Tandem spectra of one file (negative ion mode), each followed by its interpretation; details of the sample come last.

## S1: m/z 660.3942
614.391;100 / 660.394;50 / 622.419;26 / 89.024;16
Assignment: Ion formula probably C32H57ClN5O7-. What was isolated is the M+2 isotope of that ion.

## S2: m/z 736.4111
112.986;100 (C2F3O2-) / 68.996;27 (CF3-) / 736.412;15 (C34H57F3N5O9- (precursor))
Assignment: C34H57F3N5O9-; most likely C32H57N5O7 as [M+CF3COO]-. No structure assigned. Another ion of the same compound would help confirm this. Confidence 0.92.

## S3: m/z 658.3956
658.396;100 (C32H57ClN5O7- (precursor)) / 622.418;63 (C32H56N5O7- (HCl lost)) / 327.204;11 (C15H27N4O4-)
Assignment: C32H57ClN5O7-; most likely C32H57N5O7 as [M+Cl]-. No structure assigned. Class: Peptidomimetics. Confidence 0.81.

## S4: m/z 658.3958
622.419;100 (C32H56N5O7- (HCl lost)) / 341.220;73 (C16H29N4O4-) / 497.371;40 (C26H49N4O5-) / 210.161;37 (C11H20N3O-) / 228.172;31 (C11H22N3O2-) / 193.135;25 (C11H17N2O-) / 88.040;19 (C3H6NO2-) / 267.183;16 (C13H23N4O2-) / 129.067;14 (C5H9N2O2-) / 72.045;11 (C3H6NO-) / 129.103;10 (C6H13N2O-) / 115.088;9 (C5H11N2O-) / 658.396;9 (C32H57ClN5O7- (precursor)) / 73.041;8 (C2H5N2O-)
Assignment: C32H57ClN5O7-; most likely C32H57N5O7 as [M+Cl]-. No structure assigned. Confidence 0.77.

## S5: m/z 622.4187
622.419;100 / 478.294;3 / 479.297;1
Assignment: C32H56N5O7-; most likely C32H57N5O7 as [M-H]-. No structure assigned. This scan alone may not settle the call. Confidence 0.92.

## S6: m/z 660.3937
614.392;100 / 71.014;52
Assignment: Ion formula probably C32H57ClN5O7-. What was isolated is the M+2 isotope of that ion.

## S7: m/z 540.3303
255.233;100 (C16H31O2-) / 480.310;57 (C23H47NO7P- (C2H4O2 lost))
Assignment: Probably LPC 16:0, C24H50NO7P, as [M+HCOO]-. Confidence 0.80.

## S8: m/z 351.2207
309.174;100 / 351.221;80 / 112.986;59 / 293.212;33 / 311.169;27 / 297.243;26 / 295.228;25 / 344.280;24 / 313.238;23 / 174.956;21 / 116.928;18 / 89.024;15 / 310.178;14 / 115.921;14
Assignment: Ion formula C17H35O5S-; adduct and structure open. This scan alone may not settle the call. Some main peaks are unassigned, so the spectrum may be mixed.

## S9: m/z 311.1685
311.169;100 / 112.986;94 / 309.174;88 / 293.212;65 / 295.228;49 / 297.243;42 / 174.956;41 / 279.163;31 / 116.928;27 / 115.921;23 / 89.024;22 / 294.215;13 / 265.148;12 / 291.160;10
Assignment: Ion formula probably C17H27O3S-. This scan alone may not settle the call. Some main peaks are unassigned, so the spectrum may be mixed.

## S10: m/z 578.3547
578.355;100 (C28H52NO11- (precursor)) / 253.254;17 (C17H33O-) / 99.009;6 (C4H3O3-) / 398.291;6 (C22H40NO5-) / 72.993;6 (C2HO3-) / 101.025;5 (C4H5O3-) / 71.014;5 (C3H3O2-) / 59.014;5 (C2H3O2-) / 98.025;4 (C4H4NO2-)
Assignment: C28H52NO11-; most likely C28H53NO11 as [M-H]-. No structure assigned. Confidence 0.81.

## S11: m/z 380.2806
380.281;100 (C22H38NO4- (precursor)) / 126.020;74 (C5H4NO3-) / 98.025;53 (C4H4NO2-)
Assignment: C22H38NO4-; most likely C22H39NO4 as [M-H]-. No structure assigned. Confidence 0.91.
Candidates for C22H39NO4 [M-H]-, with the chance of each: 3-oxo-N-[(3S)-2-oxooxolan-3-yl]octadecanamide, CCCCCCCCCCCCCCCC(=O)CC(=O)NC1CCOC1=O (0.15); something else (0.85)

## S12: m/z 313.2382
313.239;100 (C18H33O4- (precursor)) / 251.238;26 (C17H31O- (CH2O3 lost)) / 295.228;13 (C18H31O3- (H2O lost))
Assignment: A weak lead: FA 18:1;O2, C18H34O4, [M-H]-. Confidence 0.52.

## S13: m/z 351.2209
351.221;100 (C17H35O5S- (precursor)) / 94.981;66 (CH3O3S-) / 79.957;35
Assignment: C17H35O5S-; most likely C17H36O5S as [M-H]-. No structure assigned. Confidence 0.98.
Candidates for C17H36O5S [M-H]-, with the chance of each: CCCCCCCCCCCCCCOCC(O)CS(=O)(=O)O (in silico) (0.08); CCCCCCCCCCCCCCC(O)C(O)CS(=O)(=O)O (in silico) (0.07); something else (0.85)

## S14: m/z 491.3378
459.312;100 (C28H43O5- (CH4O lost)) / 441.302;38 (C28H41O4- (CH6O2 lost))
Assignment: Ion formula C29H47O6-; adduct and structure open. Confidence 0.99.

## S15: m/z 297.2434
297.244;100 (C18H33O3- (precursor)) / 279.233;7 (C18H31O2- (H2O lost)) / 157.087;6 (C8H13O3-)
Assignment: Ion formula C18H33O3-; adduct and structure open. Class: Fatty Acyls. Confidence 1.00.

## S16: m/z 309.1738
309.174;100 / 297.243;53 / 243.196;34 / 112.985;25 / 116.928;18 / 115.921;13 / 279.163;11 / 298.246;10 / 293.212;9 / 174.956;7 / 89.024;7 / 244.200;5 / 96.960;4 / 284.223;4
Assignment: Precursor loses CH2O to 279.163. By mass alone: 89.024 C3H5O3-.

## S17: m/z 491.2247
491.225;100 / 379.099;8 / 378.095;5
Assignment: Ion formula probably C32H29N2O3-. What was isolated is the M+2 isotope of that ion.

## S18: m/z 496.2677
152.996;100 (C3H6O5P-) / 496.267;94 (C22H43NO9P- (precursor)) / 409.236;73 (C19H38O7P- (C3H5NO2 lost)) / 78.959;26 (O3P-)
Assignment: Probably LPS 16:0, C22H44NO9P, as [M-H]-. Confidence 0.87.

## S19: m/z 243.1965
243.197;100 (C14H27O3- (precursor)) / 197.191;58 (C13H25O- (CH2O2 lost)) / 195.176;7 (C13H23O- (CH4O2 lost))
Assignment: Ion formula C14H27O3-; adduct and structure open. Confidence 1.00.

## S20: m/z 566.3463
281.249;100 (C18H33O2-) / 506.325;81 (C25H49NO7P- (C2H4O2 lost)) / 566.347;37 (C27H53NO9P- (precursor))
Assignment: C27H53NO9P-; most likely C26H52NO7P as [M+HCOO]-. No structure assigned. Class: Glycerophospholipids. Confidence 0.99.

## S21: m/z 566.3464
281.249;100 (C18H33O2-) / 506.325;66 (C25H49NO7P- (C2H4O2 lost)) / 78.959;9 (O3P-)
Assignment: C27H53NO9P-; most likely C26H52NO7P as [M+HCOO]-. No structure assigned. Class: Glycerophospholipids. Confidence 0.99.

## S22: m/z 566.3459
281.249;100 (C18H33O2-) / 506.325;91 (C25H49NO7P- (C2H4O2 lost)) / 566.346;45 (C27H53NO9P- (precursor))
Assignment: C27H53NO9P-; most likely C26H52NO7P as [M+HCOO]-. No structure assigned. Class: Glycerophospholipids. Confidence 0.98.

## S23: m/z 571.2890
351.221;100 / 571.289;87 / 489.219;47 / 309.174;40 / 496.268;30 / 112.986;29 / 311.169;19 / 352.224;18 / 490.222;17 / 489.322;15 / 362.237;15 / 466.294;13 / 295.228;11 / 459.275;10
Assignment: Ion formula C25H48O12P-; adduct and structure open. This scan alone may not settle the call.

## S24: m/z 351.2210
351.221;100 (C17H35O5S- (precursor)) / 94.981;14 (CH3O3S-) / 79.957;3
Assignment: C17H35O5S-; most likely C17H36O5S as [M-H]-. No structure assigned. Confidence 0.98.
Candidates for C17H36O5S [M-H]-, with the chance of each: CCCCCCCCCCCCCCOCC(O)CS(=O)(=O)O (in silico) (0.08); CCCCCCCCCCCCCCC(O)C(O)CS(=O)(=O)O (in silico) (0.07); something else (0.85)

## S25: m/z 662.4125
616.407;100 (C32H58NO10- (CH2O2 lost)) / 89.024;12 (C3H5O3-) / 662.404;12
Assignment: Ion formula probably C33H60NO12-. Confidence 0.81.

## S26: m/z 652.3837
616.407;100 (C32H58NO10- (HCl lost)) / 652.384;25 (C32H59ClNO10- (precursor)) / 78.959;17 (CClO2-) / 436.343;15 (C26H46NO4-) / 71.014;12 (C3H3O2-) / 89.024;12 (C3H5O3-) / 59.014;10 (C2H3O2-)
Assignment: Probably HexCer 26:2;O4, C32H59NO10, as [M+Cl]-. Another ion of the same compound would help confirm this. Confidence 0.75.

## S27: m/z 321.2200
78.959;100 (O3P-) / 321.220;49 (C16H34O4P- (precursor)) / 209.095;3
Assignment: C16H34O4P-; most likely C16H35O4P as [M-H]-. No structure assigned. Class: Organic phosphoric acids and derivatives. Confidence 0.98.
Candidates for C16H35O4P [M-H]-, with the chance of each: Bis(2-ethylhexyl) phosphate, CCCCC(CC)COP(=O)(O)OCC(CC)CCCC (0.30); dioctyl hydrogen phosphate, CCCCCCCCOP(=O)(O)OCCCCCCCC (0.09); bis(6-methylheptyl) hydrogen phosphate, CC(C)CCCCCOP(=O)(O)OCCCCCC(C)C (0.06); something else (0.55)

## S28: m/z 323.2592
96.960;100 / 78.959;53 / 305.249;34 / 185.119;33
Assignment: Ion formula C20H35O3-; adduct and structure open.

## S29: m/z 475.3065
475.308;100 (C28H43O6- (precursor)) / 167.072;36 (C9H11O3-) / 185.082;28 (C9H13O4-) / 129.056;28 (C6H9O3-)
Assignment: Ion formula probably C28H43O6-. Confidence 0.81.
